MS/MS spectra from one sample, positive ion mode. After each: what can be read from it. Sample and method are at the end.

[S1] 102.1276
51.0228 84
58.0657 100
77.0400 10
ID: Ion C6H16N+, likely [M+H]+ of C6H15N; structure open. Eluted at 4.3 min.
Fragment ions: 58.0657 C3H8N+ (loss of C3H8)
Chance of each structure: Triethylamine, CCN(CC)CC as [M+H]+: 0.41; trimethyl(propyl)azanium, CCC[N+](C)(C)C as [M]+: 0.06; N,N-dimethylbutylamine, CCCCN(C)C as [M+H]+: 0.05; hexylamine, CCCCCCN as [M+H]+: 0.03; something else: 0.45

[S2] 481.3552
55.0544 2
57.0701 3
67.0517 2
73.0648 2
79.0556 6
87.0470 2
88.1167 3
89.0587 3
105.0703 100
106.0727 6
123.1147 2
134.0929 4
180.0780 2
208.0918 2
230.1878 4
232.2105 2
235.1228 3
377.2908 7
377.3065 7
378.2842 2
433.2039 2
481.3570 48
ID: Small ions: 105.0703 C8H9+, 79.0556 C6H7+. No confident formula. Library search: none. Eluted at 4.3 min.

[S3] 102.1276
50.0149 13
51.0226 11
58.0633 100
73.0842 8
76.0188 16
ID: Composition C6H16N+; not identified further. Much of the strong signal is not assigned to this ion. Eluted at 4.4 min.

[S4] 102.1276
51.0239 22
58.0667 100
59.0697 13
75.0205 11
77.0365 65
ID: Composition C6H16N+; not identified further. A better scan would help confirm this. Much of the strong signal is not assigned to this ion. Eluted at 4.5 min.

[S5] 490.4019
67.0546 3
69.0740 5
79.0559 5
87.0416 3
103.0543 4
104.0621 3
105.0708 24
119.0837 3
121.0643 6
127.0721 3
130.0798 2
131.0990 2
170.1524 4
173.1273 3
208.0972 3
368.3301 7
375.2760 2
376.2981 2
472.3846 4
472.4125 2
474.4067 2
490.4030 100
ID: Small ions: 103.0543 C8H7+, 67.0546 C5H7+. No confident formula. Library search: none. Eluted at 4.6 min.

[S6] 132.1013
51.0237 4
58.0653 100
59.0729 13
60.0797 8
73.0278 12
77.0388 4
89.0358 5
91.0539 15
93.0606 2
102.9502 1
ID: [M+H]+ of C6H13NO2; probably Beta-alanine betaine, C[N+](C)(C)CCC(=O)[O-] or a near isomer. Eluted at 4.6 min.
Fragment ions: 73.0278 C3H5O2+ (loss of C3H9N); 60.0797 C3H10N+ protonated trimethylamine; 58.0653 C3H8N+ dimethyliminium; 51.0237 C4H3+ (loss of C2H11NO2)
Chance of each structure for C6H13NO2 [M+H]+: Beta-alanine betaine, C[N+](C)(C)CCC(=O)[O-]: 0.74; something else: 0.26

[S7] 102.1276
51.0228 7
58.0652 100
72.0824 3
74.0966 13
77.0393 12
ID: Tentatively Triethylamine, CCN(CC)CC (C6H15N, [M+H]+). Eluted at 4.6 min.
Fragment ions: 74.0966 C4H12N+ (loss of C2H4); 58.0652 C3H8N+ (loss of C3H8)
Chance of each structure for C6H15N [M+H]+: Triethylamine, CCN(CC)CC: 0.62; something else: 0.38

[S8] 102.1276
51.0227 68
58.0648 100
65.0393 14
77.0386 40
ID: Ion C6H16N+, likely [M+H]+ of C6H15N; structure open. Eluted at 4.7 min.

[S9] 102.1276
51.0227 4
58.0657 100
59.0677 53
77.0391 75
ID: Ion C6H16N+, likely [M+H]+ of C6H15N; structure open. Much of the strong signal is not assigned to this ion. Eluted at 4.7 min.

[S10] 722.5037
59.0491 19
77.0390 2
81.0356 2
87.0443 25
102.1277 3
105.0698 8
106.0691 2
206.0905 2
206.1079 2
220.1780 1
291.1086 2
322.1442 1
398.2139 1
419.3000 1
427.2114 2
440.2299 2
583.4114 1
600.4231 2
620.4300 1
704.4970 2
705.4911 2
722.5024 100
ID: Small ions: 105.0698 C8H9+, 102.1277 C6H16N+, 87.0443 C4H7O2+, 77.0390 C6H5+, 59.0491 C3H7O+. Candidate ion formulas, none certain: C43H68N3O6+ (score 0.13, explains 89%). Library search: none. Eluted at 4.8 min.

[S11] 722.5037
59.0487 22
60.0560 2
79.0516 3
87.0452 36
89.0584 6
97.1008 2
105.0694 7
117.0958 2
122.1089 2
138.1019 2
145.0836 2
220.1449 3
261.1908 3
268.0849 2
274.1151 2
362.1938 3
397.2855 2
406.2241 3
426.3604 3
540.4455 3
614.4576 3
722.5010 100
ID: Small ions: 97.1008 C7H13+, 89.0584 C4H9O2+, 87.0452 C4H7O2+, 59.0487 C3H7O+. Possible markers: 89.0584 (polyethylene glycol unit). No confident formula. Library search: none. Eluted at 4.8 min.

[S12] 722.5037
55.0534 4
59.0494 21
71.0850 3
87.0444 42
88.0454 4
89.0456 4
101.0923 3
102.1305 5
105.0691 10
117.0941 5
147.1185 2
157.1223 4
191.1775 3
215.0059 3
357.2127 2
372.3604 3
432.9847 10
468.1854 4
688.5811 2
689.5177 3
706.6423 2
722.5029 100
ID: Small ions: 87.0444 C4H7O2+, 71.0850 C5H11+, 59.0494 C3H7O+, 55.0534 C4H7+. No confident formula. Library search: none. Eluted at 4.8 min.

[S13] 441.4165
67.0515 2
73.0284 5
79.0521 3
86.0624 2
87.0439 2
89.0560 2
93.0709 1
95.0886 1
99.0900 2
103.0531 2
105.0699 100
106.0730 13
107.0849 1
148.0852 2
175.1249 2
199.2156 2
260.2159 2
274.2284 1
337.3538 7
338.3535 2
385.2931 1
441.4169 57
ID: Small ions: 105.0699 C8H9+. Candidate ion formulas, none certain: C30H53N2+ (score 0.16, explains 38%). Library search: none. Eluted at 4.9 min.

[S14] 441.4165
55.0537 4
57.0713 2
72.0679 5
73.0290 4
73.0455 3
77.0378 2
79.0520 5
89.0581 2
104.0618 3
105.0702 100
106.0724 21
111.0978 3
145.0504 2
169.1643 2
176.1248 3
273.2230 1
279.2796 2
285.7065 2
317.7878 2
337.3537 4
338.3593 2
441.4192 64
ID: Small ions: 105.0702 C8H9+. Candidate ion formulas, none certain: C30H53N2+ (score 0.09, explains 42%). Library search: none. Eluted at 4.9 min.

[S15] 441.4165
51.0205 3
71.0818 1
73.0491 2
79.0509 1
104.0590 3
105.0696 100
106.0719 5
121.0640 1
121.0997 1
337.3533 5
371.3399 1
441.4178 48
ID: Small ions: 105.0696 C8H9+. Candidate ion formulas, none certain: C30H53N2+ (score 0.22, explains 50%). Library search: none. Eluted at 5.0 min.

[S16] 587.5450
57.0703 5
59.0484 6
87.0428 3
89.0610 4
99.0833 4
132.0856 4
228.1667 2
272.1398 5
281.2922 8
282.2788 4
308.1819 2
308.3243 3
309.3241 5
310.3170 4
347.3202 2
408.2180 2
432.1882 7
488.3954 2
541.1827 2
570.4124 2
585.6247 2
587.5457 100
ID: Composition C36H72N2NaO2+; not identified further. This ion alone may not settle the call. Eluted at 5.0 min.

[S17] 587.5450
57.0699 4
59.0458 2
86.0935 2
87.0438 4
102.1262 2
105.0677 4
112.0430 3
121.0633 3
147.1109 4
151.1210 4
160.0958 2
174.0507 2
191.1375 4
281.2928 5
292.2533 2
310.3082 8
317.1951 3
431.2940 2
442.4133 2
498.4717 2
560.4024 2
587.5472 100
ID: [M+Na]+ of C36H72N2O2; a weak lead is N-[2-(hexadecanoylamino)ethyl]octadecanamide, CCCCCCCCCCCCCCCCCC(=O)NCCNC(=O)CCCCCCCCCCCCCCC or something close to it. This ion alone may not settle the call. Eluted at 5.0 min.
Fragment ions: 587.5472 C36H72N2NaO2+ precursor; 310.3082 C20H40NO+; 281.2928 C18H37N2+; 151.1210 C7H16N2Na+; 102.1262 C6H16N+; 87.0438 C4H7O2+; 57.0699 C4H9+

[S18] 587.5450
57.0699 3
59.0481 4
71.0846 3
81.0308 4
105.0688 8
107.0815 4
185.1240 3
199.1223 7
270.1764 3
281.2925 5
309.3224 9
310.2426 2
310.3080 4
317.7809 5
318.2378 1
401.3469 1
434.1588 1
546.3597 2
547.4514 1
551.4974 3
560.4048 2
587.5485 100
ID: Composition C36H72N2NaO2+; not identified further. This ion alone may not settle the call. Eluted at 5.0 min.

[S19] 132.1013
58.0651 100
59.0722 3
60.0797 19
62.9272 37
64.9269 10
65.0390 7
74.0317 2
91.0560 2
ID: Composition C6H14NO2+; not identified further. A better scan would help confirm this. Eluted at 5.0 min.
Fragment ions: 65.0390 C5H5+ (loss of CH9NO2); 60.0797 C3H10N+ (loss of C3H4O2); 58.0651 C3H8N+ (loss of C3H6O2)
Chance of each structure: Beta-alanine betaine, C[N+](C)(C)CCC(=O)[O-] as [M]+: 0.23; Alanine betaine, CC(C(=O)[O-])[N+](C)(C)C as [M+H]+: 0.06; (3-hydroxy-2-oxopropyl)-trimethylazanium, C[N+](C)(C)CC(=O)CO as [M]+: 0.05; (2-methoxy-2-oxoethyl)-trimethylazanium, COC(=O)C[N+](C)(C)C as [M]+: 0.04; something else: 0.62

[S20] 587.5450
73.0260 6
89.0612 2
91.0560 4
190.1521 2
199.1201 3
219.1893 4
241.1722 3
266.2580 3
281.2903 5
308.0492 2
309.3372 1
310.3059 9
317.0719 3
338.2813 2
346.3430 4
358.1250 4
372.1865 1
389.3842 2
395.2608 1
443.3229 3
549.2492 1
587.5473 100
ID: Composition C36H72N2NaO2+; not identified further. This ion alone may not settle the call. Eluted at 5.0 min.

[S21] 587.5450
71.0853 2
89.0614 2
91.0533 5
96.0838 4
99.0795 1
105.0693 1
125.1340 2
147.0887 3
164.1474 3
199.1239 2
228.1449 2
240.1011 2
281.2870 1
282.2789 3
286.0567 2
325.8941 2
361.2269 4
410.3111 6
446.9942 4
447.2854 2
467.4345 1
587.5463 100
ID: Composition C36H72N2NaO2+; not identified further. This ion alone may not settle the call. Eluted at 5.1 min.

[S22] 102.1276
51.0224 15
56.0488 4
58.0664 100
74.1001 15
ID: Likely Triethylamine, CCN(CC)CC (C6H15N, [M+H]+). Eluted at 5.1 min.
Fragment ions: 58.0664 C3H8N+ (loss of C3H8)
Chance of each structure for C6H15N [M+H]+: Triethylamine, CCN(CC)CC: 0.76; something else: 0.24

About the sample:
Organism listed for the study: Marine sponges, algae and tunicates
Study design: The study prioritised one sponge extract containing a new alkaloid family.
This injection: material: marine sponge n-BuOH extract; method: UPLC-QTOF MS/MS, Agilent 6545; extract: n-BuOH partition of EtOH extract
Study: Marine Specimens Lab
